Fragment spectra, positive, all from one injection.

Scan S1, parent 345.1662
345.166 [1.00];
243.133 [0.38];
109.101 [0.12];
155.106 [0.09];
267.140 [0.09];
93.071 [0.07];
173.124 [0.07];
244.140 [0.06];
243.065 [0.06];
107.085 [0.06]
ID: Small ions: 93.071 C7H9+. Formula: undetermined. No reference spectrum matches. Eluted at 334 s.

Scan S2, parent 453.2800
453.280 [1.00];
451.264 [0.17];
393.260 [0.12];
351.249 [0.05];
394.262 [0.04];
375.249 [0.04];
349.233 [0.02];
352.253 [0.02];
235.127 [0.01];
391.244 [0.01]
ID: Likely formula C23H42O7 ([M+Na]+, ion C23H42NaO7+). (p = 0.95). Eluted at 319 s.
Assigned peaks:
- m/z 453.280 precursor
- m/z 393.260 C21H38NaO5+
- m/z 391.244 C21H36NaO5+
- m/z 349.233 C19H34NaO4+

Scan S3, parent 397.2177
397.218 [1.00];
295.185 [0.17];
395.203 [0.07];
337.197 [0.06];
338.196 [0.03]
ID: Tentative composition C19H34NaO7+. This scan alone may not settle the call. Eluted at 302 s.

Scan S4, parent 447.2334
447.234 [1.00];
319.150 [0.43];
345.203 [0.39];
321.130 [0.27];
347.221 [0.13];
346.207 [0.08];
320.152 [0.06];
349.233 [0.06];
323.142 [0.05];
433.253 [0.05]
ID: Formula: undetermined. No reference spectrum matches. Eluted at 352 s.

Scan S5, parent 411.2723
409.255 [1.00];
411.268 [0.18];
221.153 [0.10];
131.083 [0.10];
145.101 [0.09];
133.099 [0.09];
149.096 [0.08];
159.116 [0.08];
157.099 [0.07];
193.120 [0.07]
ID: Composition C23H39O6+; not identified further. This ion alone may not settle the call. Eluted at 343 s.

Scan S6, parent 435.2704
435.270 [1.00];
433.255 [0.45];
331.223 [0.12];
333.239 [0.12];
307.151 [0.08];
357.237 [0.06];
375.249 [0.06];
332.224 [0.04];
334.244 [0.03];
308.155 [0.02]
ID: Tentative composition C23H40NaO6+. Eluted at 383 s.

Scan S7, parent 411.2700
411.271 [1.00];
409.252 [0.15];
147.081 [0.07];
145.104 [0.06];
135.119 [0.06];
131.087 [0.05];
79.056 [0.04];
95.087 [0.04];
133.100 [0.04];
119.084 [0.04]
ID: Formula: undetermined. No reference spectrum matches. Eluted at 329 s.

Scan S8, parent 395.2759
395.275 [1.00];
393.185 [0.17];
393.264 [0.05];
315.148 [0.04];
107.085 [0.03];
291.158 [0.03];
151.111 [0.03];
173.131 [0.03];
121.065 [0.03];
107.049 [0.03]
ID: Tentative composition C23H39O5+. This scan alone may not settle the call. Eluted at 335 s.

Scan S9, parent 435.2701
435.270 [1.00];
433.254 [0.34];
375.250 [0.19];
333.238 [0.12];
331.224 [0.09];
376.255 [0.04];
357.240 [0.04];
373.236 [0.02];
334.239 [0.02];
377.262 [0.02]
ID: Likely formula C23H40O6 ([M+Na]+, ion C23H40NaO6+). (p = 0.71). Eluted at 373 s.
Assigned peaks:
- m/z 435.270 precursor
- m/z 375.250 C21H36NaO4+
- m/z 333.238 C19H34NaO3+

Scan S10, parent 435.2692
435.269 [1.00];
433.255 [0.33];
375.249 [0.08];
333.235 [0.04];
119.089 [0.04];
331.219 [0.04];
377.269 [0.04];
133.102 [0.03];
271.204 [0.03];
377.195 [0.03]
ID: Tentative composition C23H40NaO6+. Eluted at 356 s.

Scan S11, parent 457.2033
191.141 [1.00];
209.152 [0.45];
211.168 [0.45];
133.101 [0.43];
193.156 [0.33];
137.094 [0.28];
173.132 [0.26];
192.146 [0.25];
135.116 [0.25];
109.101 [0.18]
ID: Tentative composition C22H33O10+. (p = 0.66). Eluted at 261 s.
Candidates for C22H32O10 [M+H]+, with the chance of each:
- CC1=CC(=O)CC(C)(C)C1C=CC(C)OC1OC(COC(=O)CC(=O)O)C(O)C(O)C1O (in silico) 0.18
- something else 0.82
Assigned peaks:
- m/z 211.168 C13H23O2+
- m/z 209.152 C13H21O2+
- m/z 191.141 C13H19O+
- m/z 173.132 C13H17+
- m/z 137.094 C9H13O+
- m/z 135.116 C10H15+
- m/z 133.101 C10H13+
- m/z 109.101 C8H13+

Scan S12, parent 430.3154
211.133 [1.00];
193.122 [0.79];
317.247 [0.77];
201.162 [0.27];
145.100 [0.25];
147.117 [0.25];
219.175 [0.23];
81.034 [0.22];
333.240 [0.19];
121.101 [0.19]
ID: Tentative composition C23H44NO6+. This ion alone may not settle the call. (p = 0.77). Eluted at 375 s.
Assigned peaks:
- m/z 333.240 C21H33O3+
- m/z 317.247 C21H33O2+
- m/z 219.175 C15H23O+
- m/z 211.133 C12H19O3+
- m/z 201.162 C15H21+
- m/z 193.122 C12H17O2+
- m/z 147.117 C11H15+
- m/z 145.100 C11H13+
- m/z 121.101 C9H13+
- m/z 81.034 C5H5O+

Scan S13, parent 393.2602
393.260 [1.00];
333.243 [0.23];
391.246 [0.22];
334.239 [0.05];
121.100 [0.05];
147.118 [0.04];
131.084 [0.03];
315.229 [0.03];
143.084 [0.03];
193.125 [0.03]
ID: Likely formula C21H38O5 ([M+Na]+, ion C21H38NaO5+). (p = 0.87). Eluted at 342 s.
Assigned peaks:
- m/z 393.260 precursor
- m/z 147.118 C11H15+

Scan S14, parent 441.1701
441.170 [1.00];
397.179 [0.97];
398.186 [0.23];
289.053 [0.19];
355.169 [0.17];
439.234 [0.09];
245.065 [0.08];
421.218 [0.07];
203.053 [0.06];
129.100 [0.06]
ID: Composition C19H30NaO10+; not identified further. This scan alone may not settle the call. Eluted at 257 s.

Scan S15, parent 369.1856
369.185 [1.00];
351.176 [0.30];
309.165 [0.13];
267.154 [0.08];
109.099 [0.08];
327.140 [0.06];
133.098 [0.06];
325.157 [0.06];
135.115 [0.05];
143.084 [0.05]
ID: Losses from the precursor: H2O to 351.176, C3H6 to 327.140, C2H4O2 to 309.165. Formula: undetermined. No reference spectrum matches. Eluted at 245 s.

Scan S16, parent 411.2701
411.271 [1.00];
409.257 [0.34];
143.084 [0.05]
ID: Composition C21H40NaO6+; not identified further. This scan alone may not settle the call. Eluted at 302 s.

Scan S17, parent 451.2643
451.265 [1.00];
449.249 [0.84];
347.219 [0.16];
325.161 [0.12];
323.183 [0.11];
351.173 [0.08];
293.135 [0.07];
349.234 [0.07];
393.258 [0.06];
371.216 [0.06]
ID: Candidate ion formulas, none certain: C20H39N2O9+ (93% of fragment height). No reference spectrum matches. Eluted at 356 s.

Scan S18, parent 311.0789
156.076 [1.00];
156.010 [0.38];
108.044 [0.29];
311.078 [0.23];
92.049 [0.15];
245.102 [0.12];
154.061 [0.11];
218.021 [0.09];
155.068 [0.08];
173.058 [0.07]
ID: Likely Sulfadimethoxine, COc1cc(NS(=O)(=O)c2ccc(N)cc2)nc(OC)n1 (C12H14N4O4S, [M+H]+). (p = 0.79). Eluted at 260 s.
Candidates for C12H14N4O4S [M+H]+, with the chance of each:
- Sulfadimethoxine, COc1cc(NS(=O)(=O)c2ccc(N)cc2)nc(OC)n1 0.79
- sulphamoprine, COc1cc(OC)nc(NS(=O)(=O)c2ccc(N)cc2)n1 0.09
- Sulfadoxine, COc1ncnc(NS(=O)(=O)c2ccc(N)cc2)c1OC 0.05
- something else 0.07
Assigned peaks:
- m/z 311.078 precursor
- m/z 245.102 C12H13N4O2+
- m/z 156.076 C6H10N3O2+
- m/z 156.010 C6H6NO2S+
- m/z 154.061 C6H8N3O2+
- m/z 108.044 C6H6NO+
- m/z 92.049 C6H6N+

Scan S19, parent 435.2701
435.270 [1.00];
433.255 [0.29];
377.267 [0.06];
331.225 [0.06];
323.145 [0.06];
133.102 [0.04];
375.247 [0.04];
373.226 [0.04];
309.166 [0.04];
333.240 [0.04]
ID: Tentative composition C23H40NaO6+. (p = 0.79). Eluted at 357 s.
Assigned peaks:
- m/z 435.270 precursor
- m/z 375.247 C21H36NaO4+
- m/z 323.145 C15H24NaO6+
- m/z 309.166 C15H26NaO5+
- m/z 133.102 C10H13+

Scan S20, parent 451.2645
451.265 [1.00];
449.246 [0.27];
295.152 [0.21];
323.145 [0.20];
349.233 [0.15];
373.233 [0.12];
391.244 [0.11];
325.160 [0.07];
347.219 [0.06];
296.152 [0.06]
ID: Tentative composition C23H40NaO7+. (p = 0.51). Eluted at 367 s.
Assigned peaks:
- m/z 451.265 precursor
- m/z 391.244 C21H36NaO5+
- m/z 373.233 C21H34NaO4+
- m/z 349.233 C19H34NaO4+
- m/z 325.160 C15H26NaO6+
- m/z 323.145 C15H24NaO6+

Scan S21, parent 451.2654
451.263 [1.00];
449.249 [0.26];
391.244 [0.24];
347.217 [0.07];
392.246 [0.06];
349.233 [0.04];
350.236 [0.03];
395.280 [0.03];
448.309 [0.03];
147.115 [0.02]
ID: Likely formula C23H40O7 ([M+Na]+, ion C23H40NaO7+). (p = 0.79). Eluted at 308 s.
Assigned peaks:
- m/z 451.263 precursor
- m/z 391.244 C21H36NaO5+
- m/z 349.233 C19H34NaO4+
- m/z 347.217 C19H32NaO4+

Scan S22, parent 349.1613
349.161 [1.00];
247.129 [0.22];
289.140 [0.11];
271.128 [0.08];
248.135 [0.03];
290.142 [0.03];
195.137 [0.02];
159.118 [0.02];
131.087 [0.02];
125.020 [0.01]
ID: Likely formula C17H26O6 ([M+Na]+, ion C17H26NaO6+). This ion alone may not settle the call. (p = 0.78). Eluted at 296 s.
Assigned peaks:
- m/z 349.161 precursor
- m/z 289.140 C15H22NaO4+
- m/z 271.128 C15H20NaO3+
- m/z 247.129 C13H20NaO3+
- m/z 159.118 C12H15+
- m/z 131.087 C10H11+
- m/z 125.020 C4H6NaO3+

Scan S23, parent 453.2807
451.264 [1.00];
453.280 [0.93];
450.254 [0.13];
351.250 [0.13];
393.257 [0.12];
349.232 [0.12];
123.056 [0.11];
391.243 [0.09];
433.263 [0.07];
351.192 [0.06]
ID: Likely formula C23H42O7 ([M+Na]+, ion C23H42NaO7+). Eluted at 333 s.

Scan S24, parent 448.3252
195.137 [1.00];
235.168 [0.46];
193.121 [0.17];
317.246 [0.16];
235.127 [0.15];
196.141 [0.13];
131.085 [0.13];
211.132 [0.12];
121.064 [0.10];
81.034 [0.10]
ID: Likely formula C23H42O7 ([M+NH4]+, ion C23H46NO7+). This ion alone may not settle the call. (p = 0.90). Eluted at 322 s.
Assigned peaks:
- m/z 317.246 C21H33O2+
- m/z 235.168 C15H23O2+
- m/z 211.132 C12H19O3+
- m/z 195.137 C12H19O2+
- m/z 193.121 C12H17O2+
- m/z 131.085 C10H11+
- m/z 121.064 C8H9O+
- m/z 81.034 C5H5O+

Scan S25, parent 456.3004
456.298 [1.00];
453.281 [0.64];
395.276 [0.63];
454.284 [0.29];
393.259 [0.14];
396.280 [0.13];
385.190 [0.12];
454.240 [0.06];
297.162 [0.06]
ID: Candidate ion formulas, none certain: C30H38N3O+ (84% of fragment height). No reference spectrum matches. Eluted at 317 s.

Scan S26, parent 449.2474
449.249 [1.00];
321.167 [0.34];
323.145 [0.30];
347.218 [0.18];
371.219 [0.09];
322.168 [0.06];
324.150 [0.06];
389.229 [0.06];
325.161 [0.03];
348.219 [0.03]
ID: Losses from the precursor: C2H4O2 to 389.229. Candidate ion formulas, none certain: C24H37N2O4S+ (98% of fragment height). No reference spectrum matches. Eluted at 364 s.

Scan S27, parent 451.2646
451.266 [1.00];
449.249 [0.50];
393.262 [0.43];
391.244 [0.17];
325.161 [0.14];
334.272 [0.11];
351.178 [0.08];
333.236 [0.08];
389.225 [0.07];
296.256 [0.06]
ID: Losses from the precursor: C2H4O2 to 391.244. Formula: undetermined. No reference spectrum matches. Eluted at 372 s.

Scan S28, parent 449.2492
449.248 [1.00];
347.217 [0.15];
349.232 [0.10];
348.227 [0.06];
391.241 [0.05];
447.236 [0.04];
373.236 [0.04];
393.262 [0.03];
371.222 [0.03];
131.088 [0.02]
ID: Tentative composition C23H38NaO7+. (p = 0.69). Eluted at 330 s.
Assigned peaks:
- m/z 449.248 precursor
- m/z 349.232 C19H34NaO4+
- m/z 347.217 C19H32NaO4+

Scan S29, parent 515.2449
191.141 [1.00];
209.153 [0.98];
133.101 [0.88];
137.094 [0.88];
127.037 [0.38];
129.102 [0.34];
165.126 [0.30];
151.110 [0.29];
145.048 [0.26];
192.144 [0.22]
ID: Losses from the precursor: C12H20O10 to 191.141. Formula: undetermined. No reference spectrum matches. Eluted at 259 s.

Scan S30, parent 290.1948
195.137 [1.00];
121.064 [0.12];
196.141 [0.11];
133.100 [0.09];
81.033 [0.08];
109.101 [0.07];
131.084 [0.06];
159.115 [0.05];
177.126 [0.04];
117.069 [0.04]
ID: Candidate ion formulas, none certain: C14H28NO5+ (86% of fragment height). Under C14H28NO5+: assigned ions: 195.137 C12H19O2+, 177.126 C12H17O+, 133.100 C10H13+, 131.084 C10H11+, 121.064 C8H9O+, 117.069 C9H9+, 109.101 C8H13+, 81.033 C5H5O+. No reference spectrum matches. Eluted at 281 s.

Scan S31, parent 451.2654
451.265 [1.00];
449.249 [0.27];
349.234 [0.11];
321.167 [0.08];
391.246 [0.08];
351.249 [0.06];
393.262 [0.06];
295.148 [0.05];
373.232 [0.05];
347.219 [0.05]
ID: Tentative composition C23H40NaO7+. (p = 0.51). Eluted at 342 s.
Assigned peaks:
- m/z 451.265 precursor
- m/z 391.246 C21H36NaO5+
- m/z 373.232 C21H34NaO4+
- m/z 321.167 C16H26NaO5+

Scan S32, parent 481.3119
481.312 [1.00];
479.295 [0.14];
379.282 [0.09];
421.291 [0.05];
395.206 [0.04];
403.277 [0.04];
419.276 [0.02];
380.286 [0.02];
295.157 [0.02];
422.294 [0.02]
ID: Losses from the precursor: C2H4O2 to 421.291. Formula: undetermined. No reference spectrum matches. Eluted at 372 s.

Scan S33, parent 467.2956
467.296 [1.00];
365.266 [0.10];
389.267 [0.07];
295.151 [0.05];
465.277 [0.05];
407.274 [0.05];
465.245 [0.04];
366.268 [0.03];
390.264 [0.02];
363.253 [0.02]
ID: Likely formula C24H44O7 ([M+Na]+, ion C24H44NaO7+). (p = 0.74). Eluted at 352 s.
Assigned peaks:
- m/z 467.296 precursor
- m/z 407.274 C22H40NaO5+
- m/z 295.151 C14H24NaO5+

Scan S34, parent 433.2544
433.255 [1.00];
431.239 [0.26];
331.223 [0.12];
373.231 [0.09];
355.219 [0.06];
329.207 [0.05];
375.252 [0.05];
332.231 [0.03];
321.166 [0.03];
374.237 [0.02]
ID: Likely formula C23H38O6 ([M+Na]+, ion C23H38NaO6+). This scan alone may not settle the call. (p = 0.91). Eluted at 403 s.
Assigned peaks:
- m/z 433.255 precursor
- m/z 373.231 C21H34NaO4+
- m/z 331.223 C19H32NaO3+
- m/z 329.207 C19H30NaO3+
- m/z 321.166 C16H26NaO5+

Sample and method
Source given for the study: food metagenome
Instrument: maXis
Study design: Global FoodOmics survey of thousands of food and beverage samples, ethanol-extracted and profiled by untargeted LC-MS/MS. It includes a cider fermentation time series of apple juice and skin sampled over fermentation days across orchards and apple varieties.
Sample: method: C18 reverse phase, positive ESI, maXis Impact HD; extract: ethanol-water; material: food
Title: GFOP - Food - Plate1-26;28
MassIVE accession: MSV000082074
